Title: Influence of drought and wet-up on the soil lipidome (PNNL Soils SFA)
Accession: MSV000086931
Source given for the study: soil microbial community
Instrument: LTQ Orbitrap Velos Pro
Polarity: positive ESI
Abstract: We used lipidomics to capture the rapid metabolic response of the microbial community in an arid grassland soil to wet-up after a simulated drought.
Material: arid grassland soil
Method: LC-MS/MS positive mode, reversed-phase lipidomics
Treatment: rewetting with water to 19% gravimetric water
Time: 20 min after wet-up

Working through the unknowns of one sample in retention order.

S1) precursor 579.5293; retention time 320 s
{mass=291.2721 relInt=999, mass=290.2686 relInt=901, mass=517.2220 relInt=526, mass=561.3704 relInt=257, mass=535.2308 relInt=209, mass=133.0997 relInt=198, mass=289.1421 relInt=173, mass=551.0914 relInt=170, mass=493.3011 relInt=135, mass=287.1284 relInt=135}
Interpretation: Possibly a dimer of the ion at 290.2686.

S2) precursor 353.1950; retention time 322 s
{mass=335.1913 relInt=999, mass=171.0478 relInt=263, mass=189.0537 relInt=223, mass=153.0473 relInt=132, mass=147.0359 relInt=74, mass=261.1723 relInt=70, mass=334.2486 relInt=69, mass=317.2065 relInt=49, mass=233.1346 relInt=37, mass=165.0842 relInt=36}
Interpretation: Composition C19H29O6+; not identified further. This scan alone may not settle the call. Much of the strong signal is not assigned to this ion.

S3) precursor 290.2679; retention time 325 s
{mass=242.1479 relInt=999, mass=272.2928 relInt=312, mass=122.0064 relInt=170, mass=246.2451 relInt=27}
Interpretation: Tentative composition C16H36NO3+. Much of the strong signal is not assigned to this ion.

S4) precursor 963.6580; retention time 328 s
{mass=298.2119 relInt=999 ann=C15H28N3O3+, mass=440.2859 relInt=934, mass=553.3700 relInt=846, mass=369.2488 relInt=831, mass=482.3330 relInt=730, mass=411.2956 relInt=704, mass=666.4537 relInt=550, mass=624.4066 relInt=536, mass=508.3488 relInt=526, mass=327.2019 relInt=521}
Interpretation: Ion C48H87N10O10+, likely [2M+H]+ of C24H43N5O5; structure open. This ion alone may not settle the call. Confidence 0.70.

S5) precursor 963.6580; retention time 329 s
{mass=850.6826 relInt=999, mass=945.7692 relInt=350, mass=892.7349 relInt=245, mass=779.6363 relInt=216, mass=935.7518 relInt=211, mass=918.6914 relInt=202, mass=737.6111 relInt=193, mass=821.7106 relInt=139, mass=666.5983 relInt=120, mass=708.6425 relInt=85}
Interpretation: Tentative composition C48H87N10O10+. This ion alone may not settle the call. Much of the strong signal is not assigned to this ion.

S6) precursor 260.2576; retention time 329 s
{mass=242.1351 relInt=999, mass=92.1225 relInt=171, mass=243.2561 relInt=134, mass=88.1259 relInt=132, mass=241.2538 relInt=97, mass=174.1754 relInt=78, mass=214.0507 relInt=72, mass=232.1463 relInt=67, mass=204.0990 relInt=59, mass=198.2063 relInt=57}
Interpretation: Tentative composition C15H34NO2+. Much of the strong signal is not assigned to this ion.

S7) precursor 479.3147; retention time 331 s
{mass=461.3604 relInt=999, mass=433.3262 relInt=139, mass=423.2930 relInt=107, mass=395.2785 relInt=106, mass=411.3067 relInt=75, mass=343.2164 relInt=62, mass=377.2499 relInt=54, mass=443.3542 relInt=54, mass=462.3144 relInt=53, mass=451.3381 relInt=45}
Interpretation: Tentative composition C31H43O4+. This ion alone may not settle the call. Much of the strong signal is not assigned to this ion.

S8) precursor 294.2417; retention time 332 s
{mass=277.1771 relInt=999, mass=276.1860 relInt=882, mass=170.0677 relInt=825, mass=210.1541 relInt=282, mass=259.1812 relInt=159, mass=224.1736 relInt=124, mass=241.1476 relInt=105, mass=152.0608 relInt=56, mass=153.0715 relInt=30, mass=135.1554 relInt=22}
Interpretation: Tentative composition C18H32NO2+. This scan alone may not settle the call. Much of the strong signal is not assigned to this ion.

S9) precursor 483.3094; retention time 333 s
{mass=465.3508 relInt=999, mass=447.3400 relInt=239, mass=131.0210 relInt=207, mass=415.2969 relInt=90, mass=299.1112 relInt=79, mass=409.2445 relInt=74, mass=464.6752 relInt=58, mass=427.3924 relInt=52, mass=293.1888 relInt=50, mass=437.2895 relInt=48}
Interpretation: Composition C30H43O5+; not identified further. This scan alone may not settle the call. Much of the strong signal is not assigned to this ion.

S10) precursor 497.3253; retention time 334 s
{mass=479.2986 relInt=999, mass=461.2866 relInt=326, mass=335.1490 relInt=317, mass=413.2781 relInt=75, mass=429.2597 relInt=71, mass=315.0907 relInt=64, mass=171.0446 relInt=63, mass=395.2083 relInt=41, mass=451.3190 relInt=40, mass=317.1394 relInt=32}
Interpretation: Tentative composition C31H45O5+. This scan alone may not settle the call. Much of the strong signal is not assigned to this ion.

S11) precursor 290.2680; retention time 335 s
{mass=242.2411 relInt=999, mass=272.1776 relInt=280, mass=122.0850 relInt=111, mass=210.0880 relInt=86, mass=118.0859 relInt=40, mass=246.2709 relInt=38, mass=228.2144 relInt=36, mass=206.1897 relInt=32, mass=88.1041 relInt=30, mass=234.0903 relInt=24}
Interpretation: Tentative composition C16H36NO3+. This scan alone may not settle the call. Much of the strong signal is not assigned to this ion.

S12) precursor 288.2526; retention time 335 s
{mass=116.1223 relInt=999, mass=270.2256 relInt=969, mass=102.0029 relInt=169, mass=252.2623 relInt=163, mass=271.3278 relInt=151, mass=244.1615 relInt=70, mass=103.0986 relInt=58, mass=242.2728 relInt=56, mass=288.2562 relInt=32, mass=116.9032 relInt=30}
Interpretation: Tentative composition C16H34NO3+. Much of the strong signal is not assigned to this ion.

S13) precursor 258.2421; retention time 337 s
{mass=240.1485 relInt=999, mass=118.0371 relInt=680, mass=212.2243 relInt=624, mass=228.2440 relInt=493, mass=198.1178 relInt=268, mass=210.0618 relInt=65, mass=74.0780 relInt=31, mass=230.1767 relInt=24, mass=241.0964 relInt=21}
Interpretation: Composition C15H32NO2+; not identified further. Much of the strong signal is not assigned to this ion.

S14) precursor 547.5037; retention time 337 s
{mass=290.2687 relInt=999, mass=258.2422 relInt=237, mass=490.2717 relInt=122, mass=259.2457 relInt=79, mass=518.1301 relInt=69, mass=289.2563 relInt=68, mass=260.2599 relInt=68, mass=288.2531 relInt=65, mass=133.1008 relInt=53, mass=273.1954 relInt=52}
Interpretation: By mass alone: 133.1008 C10H13+. Ranked ion formulas (unconfirmed): C31H67N2O5+ (54% of fragment height).

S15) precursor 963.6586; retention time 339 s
{mass=298.2120 relInt=999 ann=C15H28N3O3+, mass=440.2860 relInt=882, mass=553.3705 relInt=829, mass=369.2489 relInt=795, mass=482.3333 relInt=700, mass=411.2958 relInt=670, mass=508.3487 relInt=547, mass=624.4070 relInt=529, mass=327.2021 relInt=511, mass=437.3116 relInt=509}
Interpretation: Ion C48H87N10O10+, likely [2M+H]+ of C24H43N5O5; structure open. This ion alone may not settle the call. Confidence 0.78.
